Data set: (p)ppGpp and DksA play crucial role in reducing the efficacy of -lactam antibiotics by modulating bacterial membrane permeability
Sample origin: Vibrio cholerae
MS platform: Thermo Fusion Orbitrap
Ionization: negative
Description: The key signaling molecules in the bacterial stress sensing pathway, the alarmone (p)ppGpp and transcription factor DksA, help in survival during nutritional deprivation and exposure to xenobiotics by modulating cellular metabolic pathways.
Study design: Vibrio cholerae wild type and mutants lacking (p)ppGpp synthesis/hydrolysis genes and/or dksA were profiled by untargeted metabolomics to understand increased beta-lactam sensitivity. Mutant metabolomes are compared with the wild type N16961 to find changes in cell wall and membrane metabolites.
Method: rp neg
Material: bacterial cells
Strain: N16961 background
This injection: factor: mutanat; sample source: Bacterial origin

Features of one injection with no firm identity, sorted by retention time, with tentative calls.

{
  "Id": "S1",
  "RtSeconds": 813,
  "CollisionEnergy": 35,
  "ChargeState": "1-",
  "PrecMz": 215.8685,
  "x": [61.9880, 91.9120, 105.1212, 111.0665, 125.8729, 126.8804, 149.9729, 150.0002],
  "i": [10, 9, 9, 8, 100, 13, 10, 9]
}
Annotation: Reads as inorganic or metal-containing ion.

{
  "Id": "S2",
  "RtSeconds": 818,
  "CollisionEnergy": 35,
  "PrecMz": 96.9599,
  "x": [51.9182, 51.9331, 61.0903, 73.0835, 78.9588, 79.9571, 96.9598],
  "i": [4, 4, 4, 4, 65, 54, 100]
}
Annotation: Reads as inorganic or metal-containing ion. A better scan would help confirm this.

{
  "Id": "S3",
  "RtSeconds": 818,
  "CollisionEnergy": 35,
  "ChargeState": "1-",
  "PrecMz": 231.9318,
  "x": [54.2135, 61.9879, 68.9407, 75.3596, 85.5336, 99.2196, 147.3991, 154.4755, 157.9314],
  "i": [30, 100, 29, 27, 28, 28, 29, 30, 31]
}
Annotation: Reads as inorganic or metal-containing ion. A better scan would help confirm this.

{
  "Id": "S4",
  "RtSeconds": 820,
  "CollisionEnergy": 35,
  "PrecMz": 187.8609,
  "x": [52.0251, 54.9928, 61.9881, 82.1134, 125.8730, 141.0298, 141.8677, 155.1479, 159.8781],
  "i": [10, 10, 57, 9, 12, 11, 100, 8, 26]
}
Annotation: Reads as inorganic or metal-containing ion. A better scan would help confirm this.

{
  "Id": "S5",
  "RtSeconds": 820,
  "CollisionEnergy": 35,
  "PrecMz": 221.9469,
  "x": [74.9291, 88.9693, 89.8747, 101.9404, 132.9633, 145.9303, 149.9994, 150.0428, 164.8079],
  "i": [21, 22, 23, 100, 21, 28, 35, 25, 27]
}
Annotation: Reads as inorganic or metal-containing ion.

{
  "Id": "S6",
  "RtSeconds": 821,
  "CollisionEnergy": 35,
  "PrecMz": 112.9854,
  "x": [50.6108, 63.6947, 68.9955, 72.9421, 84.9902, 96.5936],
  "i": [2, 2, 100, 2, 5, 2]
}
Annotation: Tentatively Trifluoroacetic acid, O=C(O)C(F)(F)F (C2HF3O2, [M-H]-).
Fragment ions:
- 84.9902: CF3O-
- 68.9955: CF3-
Ranked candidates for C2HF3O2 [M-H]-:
- Trifluoroacetic acid, O=C(O)C(F)(F)F: 51%
- something else: 49%

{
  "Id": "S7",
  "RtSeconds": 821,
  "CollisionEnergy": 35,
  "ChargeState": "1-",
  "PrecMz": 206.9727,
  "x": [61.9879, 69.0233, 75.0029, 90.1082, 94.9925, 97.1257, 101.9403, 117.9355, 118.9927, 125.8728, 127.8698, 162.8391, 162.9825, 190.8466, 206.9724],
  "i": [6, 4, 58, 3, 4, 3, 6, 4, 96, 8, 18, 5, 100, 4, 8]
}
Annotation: Reads as inorganic or metal-containing ion.

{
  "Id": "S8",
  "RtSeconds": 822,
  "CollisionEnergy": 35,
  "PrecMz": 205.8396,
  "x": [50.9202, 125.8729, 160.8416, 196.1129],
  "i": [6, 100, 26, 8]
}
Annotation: Reads as inorganic or metal-containing ion.

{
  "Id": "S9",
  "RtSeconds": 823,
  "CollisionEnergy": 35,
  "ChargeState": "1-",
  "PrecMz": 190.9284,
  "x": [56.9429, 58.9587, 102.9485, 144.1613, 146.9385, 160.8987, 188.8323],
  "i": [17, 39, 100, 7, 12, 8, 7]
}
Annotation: Reads as inorganic or metal-containing ion.

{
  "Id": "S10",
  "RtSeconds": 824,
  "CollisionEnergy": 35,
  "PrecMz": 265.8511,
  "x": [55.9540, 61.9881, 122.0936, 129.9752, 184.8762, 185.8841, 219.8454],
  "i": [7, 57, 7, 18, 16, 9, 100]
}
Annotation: Reads as inorganic or metal-containing ion.

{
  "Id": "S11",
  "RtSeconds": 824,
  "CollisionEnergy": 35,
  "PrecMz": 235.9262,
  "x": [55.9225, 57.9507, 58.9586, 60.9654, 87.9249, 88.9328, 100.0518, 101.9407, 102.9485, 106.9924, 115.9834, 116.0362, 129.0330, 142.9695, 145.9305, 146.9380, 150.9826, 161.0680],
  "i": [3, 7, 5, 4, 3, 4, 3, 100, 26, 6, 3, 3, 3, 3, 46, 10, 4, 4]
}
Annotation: Reads as inorganic or metal-containing ion.

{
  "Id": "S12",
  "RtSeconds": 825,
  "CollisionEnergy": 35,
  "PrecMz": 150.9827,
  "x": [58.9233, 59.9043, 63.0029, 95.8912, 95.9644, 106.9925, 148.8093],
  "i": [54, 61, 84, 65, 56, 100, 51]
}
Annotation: Reads as inorganic or metal-containing ion.

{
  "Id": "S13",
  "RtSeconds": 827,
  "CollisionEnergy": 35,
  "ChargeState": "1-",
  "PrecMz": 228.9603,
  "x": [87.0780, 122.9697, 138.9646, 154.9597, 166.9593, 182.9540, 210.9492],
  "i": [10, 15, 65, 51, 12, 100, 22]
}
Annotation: Reads as inorganic or metal-containing ion.

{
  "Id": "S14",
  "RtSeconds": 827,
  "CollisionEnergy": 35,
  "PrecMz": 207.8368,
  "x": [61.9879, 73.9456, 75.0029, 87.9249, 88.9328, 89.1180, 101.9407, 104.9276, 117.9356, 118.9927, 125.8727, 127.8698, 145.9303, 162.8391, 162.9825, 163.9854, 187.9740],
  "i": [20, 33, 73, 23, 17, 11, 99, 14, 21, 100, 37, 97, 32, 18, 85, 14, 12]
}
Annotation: Reads as inorganic or metal-containing ion. The spectrum may be mixed.

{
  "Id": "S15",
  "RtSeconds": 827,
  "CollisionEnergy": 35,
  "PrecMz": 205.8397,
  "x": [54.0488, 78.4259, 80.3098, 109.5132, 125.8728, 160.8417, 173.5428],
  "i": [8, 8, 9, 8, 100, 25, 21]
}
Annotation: Reads as inorganic or metal-containing ion. A better scan would help confirm this.
